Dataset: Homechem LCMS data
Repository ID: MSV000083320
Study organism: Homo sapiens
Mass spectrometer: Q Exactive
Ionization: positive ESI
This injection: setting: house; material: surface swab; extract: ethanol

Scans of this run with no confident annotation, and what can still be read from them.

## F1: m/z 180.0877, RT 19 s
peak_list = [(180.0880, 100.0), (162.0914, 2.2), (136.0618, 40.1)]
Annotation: Tentative composition C7H10N5O+. Estimated probability 0.61.
Candidates for C7H9N5O [M+H]+, with the chance of each: 2-(6-aminopurin-9-yl)ethanol, Nc1ncnc2c1ncn2CCO: 0.29; 2-(6-imino-7H-purin-1-yl)ethanol, N=c1c2[nH]cnc2ncn1CCO: 0.11; not listed: 0.60
Assigned peaks: 136.0618: C5H6N5+; 180.0880: precursor

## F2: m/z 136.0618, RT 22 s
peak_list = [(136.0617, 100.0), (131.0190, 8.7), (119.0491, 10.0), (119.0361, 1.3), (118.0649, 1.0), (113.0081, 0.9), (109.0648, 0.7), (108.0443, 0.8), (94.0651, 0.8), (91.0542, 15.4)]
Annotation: Composition C5H6N5+; not identified further.

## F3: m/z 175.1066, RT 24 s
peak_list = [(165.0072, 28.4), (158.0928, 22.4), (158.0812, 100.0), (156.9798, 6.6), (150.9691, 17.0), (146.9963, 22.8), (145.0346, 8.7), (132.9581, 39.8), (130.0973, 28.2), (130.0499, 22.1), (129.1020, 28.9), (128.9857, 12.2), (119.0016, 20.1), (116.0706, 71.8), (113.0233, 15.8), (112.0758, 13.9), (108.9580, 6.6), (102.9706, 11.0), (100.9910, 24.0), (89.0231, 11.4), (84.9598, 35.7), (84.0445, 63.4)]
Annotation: Precursor loses NH3 to 158.0812, C2H7N to 130.0499, CH2O2 to 129.1020. Fragments with one fitting formula: 158.0812 C7H12NO3+, 130.0973 C5H12N3O+, 130.0499 C5H8NO3+, 129.1020 C6H13N2O+, 116.0706 C5H10NO2+, 112.0758 C6H10NO+, 89.0231 C3H5O3+, 84.0445 C4H6NO+.

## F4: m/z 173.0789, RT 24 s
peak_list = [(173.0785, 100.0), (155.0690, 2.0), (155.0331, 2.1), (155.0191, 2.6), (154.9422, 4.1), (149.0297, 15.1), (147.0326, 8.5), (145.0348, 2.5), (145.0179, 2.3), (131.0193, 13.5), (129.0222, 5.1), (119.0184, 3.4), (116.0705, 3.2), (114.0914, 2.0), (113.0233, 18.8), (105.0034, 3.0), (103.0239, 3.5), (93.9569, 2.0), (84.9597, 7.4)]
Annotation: Precursor loses H2O to 155.0690. Fragments with one fitting formula: 116.0705 C5H10NO2+, 113.0233 C5H5O3+.

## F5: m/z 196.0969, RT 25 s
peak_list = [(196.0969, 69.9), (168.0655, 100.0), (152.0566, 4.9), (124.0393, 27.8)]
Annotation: Likely formula C10H14NO3 ([M]+, ion C10H14NO3+). Estimated probability 0.84.
Candidates for C10H14NO3 [M]+, with the chance of each: CCOC(=O)c1ccc[n+](CCO)c1 (in silico): 0.17; CCOC(=O)c1cc[n+](CCO)cc1 (in silico): 0.04; not listed: 0.79
Assigned peaks: 124.0393: C6H6NO2+; 168.0655: C8H10NO3+; 196.0969: precursor

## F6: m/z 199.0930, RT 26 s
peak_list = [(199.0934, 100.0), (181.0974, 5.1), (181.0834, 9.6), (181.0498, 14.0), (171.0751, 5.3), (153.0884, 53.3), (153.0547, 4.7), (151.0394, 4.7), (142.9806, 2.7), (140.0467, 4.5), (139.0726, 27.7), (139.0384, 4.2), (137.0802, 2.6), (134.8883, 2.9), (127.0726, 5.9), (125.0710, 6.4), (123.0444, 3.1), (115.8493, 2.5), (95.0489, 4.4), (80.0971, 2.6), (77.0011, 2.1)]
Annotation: Tentative composition C6H11N6O2+. A better scan would help confirm this. Estimated probability 0.50.
Assigned peaks: 171.0751: C5H9N5O2+•; 181.0834: C6H9N6O+; 199.0934: precursor

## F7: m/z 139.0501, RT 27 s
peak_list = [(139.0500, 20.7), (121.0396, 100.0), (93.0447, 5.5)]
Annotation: [M+H]+ of C6H6N2O2; best candidate, uncertain: Urocanic acid, O=C(O)C=Cc1cnc[nH]1. Estimated probability 0.65.
Candidates for C6H6N2O2 [M+H]+, with the chance of each: Urocanic acid, O=C(O)C=Cc1cnc[nH]1: 0.65; not listed: 0.35
Assigned peaks: 93.0447: C5H5N2+; 121.0396: C6H5N2O+; 139.0500: precursor

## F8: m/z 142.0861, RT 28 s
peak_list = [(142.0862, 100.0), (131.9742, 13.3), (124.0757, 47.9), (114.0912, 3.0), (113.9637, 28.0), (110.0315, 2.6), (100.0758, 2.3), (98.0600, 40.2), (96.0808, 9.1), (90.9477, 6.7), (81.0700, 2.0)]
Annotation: Likely formula C7H11NO2 ([M+H]+, ion C7H12NO2+). Estimated probability 0.85.
Assigned peaks: 81.0700: C6H9+; 96.0808: C6H10N+; 98.0600: C5H8NO+; 100.0758: C5H10NO+; 114.0912: C6H12NO+; 124.0757: C7H10NO+; 142.0862: precursor
